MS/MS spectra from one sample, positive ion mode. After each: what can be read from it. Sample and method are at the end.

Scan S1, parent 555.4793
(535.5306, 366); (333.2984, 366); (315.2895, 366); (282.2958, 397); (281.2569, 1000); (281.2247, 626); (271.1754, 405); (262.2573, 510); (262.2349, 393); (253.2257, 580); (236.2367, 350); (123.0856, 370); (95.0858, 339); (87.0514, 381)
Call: Low-mass fragments fit 95.0858 C7H11+. RT 9.3 min.

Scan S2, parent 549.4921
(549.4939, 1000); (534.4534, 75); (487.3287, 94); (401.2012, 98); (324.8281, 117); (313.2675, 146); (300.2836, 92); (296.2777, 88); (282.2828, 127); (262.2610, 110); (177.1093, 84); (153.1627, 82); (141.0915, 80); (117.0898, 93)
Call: Low-mass fragments fit 153.1627 C11H21+, 141.0915 C8H13O2+. RT 9.5 min.

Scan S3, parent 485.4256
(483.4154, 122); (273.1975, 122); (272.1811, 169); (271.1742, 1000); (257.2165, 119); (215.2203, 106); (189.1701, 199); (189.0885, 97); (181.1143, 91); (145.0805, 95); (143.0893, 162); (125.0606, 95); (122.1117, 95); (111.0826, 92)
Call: Low-mass fragments fit 125.0606 C7H9O2+. RT 9.1 min.

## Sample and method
Sample origin: Homo sapiens
Instrument: maXis
Preparation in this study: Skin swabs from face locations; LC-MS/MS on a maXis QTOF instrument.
Run details: material: facial skin swab; treatment: Colgate facial cleanser; time: day 1, 8 hours after first use
Title: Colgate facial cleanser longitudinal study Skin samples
